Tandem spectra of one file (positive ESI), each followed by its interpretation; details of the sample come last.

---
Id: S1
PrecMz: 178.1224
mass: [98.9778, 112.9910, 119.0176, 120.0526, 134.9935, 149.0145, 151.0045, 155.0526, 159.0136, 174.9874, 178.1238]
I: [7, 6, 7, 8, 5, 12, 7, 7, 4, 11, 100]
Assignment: The ion is C11H16NO+. A better scan would help confirm this. Eluted at 364 s.

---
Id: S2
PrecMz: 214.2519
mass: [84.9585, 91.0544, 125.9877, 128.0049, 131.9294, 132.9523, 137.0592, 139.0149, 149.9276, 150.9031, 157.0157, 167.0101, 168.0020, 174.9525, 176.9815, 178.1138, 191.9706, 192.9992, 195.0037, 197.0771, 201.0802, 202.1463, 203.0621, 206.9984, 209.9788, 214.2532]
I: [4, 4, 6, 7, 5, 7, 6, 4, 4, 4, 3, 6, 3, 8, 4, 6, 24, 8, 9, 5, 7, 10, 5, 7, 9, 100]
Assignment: Tentative composition C14H32N+. A better scan would help confirm this. Eluted at 369 s.

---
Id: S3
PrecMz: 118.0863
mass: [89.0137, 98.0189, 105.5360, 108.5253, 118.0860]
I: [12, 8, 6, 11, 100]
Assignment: Tentative composition C5H12NO2+. A better scan would help confirm this. Eluted at 369 s.

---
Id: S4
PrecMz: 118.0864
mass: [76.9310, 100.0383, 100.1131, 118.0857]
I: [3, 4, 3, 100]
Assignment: Tentative composition C5H12NO2+. Eluted at 374 s.

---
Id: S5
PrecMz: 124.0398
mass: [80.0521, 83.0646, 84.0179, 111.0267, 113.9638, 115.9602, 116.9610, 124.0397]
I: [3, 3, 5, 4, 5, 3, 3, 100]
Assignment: The ion is C6H6NO2+. A better scan would help confirm this. Eluted at 387 s.

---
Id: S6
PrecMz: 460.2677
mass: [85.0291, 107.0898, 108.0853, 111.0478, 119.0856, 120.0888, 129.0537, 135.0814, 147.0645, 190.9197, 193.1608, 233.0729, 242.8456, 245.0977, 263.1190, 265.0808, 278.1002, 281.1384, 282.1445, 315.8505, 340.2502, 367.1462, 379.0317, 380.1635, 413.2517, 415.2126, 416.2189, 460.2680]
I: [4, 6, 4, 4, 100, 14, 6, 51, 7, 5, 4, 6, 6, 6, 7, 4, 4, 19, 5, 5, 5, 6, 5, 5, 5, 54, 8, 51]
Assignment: Precursor loses C2H7N to 415.2126. Formula: undetermined. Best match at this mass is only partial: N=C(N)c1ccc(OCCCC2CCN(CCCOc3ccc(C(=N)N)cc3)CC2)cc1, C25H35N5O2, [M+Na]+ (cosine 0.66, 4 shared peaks). Eluted at 390 s.

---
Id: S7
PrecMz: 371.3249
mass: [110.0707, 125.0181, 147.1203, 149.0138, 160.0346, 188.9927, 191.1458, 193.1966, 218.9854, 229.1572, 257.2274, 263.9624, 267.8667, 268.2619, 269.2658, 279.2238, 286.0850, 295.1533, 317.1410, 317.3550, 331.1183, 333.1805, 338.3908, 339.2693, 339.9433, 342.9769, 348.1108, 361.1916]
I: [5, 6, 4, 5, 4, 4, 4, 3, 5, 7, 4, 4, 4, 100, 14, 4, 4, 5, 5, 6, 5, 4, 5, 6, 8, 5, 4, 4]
ion: [null, null, null, null, null, null, null, null, null, null, "C19H29+", null, null, "C17H34NO+", null, null, null, null, null, null, null, null, null, null, null, null, null, null]
Assignment: The ion is C21H43N2O3+. A better scan would help confirm this. Eluted at 393 s.

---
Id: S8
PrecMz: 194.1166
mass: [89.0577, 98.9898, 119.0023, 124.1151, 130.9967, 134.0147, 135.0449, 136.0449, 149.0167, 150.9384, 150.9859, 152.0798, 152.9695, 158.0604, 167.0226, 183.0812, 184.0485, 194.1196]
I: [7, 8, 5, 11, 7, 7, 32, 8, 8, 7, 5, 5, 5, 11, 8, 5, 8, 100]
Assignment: Tentative composition C11H16NO2+. A better scan would help confirm this. Eluted at 394 s.

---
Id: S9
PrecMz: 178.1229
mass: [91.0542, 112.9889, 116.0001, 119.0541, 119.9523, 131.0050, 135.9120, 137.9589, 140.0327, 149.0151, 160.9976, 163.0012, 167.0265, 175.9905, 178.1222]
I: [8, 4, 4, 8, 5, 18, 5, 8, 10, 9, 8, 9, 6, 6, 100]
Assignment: The ion is C11H16NO+. A better scan would help confirm this. Eluted at 398 s.

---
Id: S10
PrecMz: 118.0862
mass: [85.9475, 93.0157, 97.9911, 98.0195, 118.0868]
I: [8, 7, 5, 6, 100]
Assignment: Tentative composition C5H12NO2+. Eluted at 402 s.

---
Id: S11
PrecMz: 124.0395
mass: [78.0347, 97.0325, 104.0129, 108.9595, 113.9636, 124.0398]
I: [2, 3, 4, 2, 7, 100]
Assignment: Tentative composition C6H6NO2+. A better scan would help confirm this. Eluted at 420 s.

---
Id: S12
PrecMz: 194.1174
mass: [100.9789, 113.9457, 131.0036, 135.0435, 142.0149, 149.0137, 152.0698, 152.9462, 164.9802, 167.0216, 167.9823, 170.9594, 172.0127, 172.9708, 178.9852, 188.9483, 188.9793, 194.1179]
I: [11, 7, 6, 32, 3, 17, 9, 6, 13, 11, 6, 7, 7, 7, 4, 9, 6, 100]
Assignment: Tentative composition C11H16NO2+. Eluted at 428 s.

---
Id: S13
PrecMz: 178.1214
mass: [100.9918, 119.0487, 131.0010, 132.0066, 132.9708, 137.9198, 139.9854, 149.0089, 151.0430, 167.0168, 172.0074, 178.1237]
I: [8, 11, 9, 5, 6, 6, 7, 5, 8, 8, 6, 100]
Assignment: The ion is C11H16NO+. A better scan would help confirm this. Eluted at 428 s.

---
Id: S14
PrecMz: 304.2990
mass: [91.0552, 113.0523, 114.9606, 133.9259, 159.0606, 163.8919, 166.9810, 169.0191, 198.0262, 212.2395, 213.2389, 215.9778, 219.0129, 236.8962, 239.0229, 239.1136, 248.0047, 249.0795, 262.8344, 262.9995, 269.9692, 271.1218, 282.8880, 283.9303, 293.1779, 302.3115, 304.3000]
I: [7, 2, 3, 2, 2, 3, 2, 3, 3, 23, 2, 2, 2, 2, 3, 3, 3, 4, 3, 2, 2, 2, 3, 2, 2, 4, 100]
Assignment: Tentative composition C21H38N+. Eluted at 437 s.

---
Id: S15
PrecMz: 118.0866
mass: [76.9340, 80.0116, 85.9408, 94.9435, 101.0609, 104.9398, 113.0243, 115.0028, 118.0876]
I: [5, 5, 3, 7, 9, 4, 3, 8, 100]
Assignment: Tentative composition C5H12NO2+. Eluted at 439 s.

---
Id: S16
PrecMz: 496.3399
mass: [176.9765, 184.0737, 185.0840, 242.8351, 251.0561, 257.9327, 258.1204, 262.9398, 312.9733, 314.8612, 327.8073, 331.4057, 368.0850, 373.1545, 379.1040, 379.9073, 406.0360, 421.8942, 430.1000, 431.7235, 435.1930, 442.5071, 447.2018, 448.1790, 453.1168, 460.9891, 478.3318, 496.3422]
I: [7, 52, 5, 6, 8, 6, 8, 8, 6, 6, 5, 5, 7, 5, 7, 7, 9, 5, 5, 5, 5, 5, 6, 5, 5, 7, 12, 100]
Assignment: Tentative composition C24H51NO7P+. Eluted at 454 s.

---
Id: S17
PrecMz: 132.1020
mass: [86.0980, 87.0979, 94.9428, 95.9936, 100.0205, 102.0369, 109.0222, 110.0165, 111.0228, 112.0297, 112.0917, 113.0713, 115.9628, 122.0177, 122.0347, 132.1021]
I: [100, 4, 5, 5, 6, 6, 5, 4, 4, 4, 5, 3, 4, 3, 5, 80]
ion: ["C5H12N+ loss of CH2O2", null, null, null, null, null, null, null, null, null, null, null, null, null, null, "precursor"]
Assignment: Ion C6H14NO2+, likely [M+H]+ of C6H13NO2; structure open. Class: Carboxylic acids and derivatives. Eluted at 457 s.
Candidates for C6H13NO2 [M+H]+, with the chance of each: Leucine, CC(C)CC(N)C(=O)O: 0.17; Isoleucine, CCC(C)C(N)C(=O)O: 0.04; not listed: 0.79

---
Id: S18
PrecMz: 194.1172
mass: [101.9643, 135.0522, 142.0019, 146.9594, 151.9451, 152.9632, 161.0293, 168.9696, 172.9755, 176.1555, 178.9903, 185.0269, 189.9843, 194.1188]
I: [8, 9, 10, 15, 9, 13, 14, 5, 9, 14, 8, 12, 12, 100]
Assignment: Tentative composition C11H16NO2+. A better scan would help confirm this. Eluted at 460 s.

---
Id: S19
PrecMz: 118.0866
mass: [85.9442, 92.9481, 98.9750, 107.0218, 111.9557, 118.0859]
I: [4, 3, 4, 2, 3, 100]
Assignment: Tentative composition C5H12NO2+. A better scan would help confirm this. Eluted at 463 s.

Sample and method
MS platform: maXis
Sample: run type: blank
Data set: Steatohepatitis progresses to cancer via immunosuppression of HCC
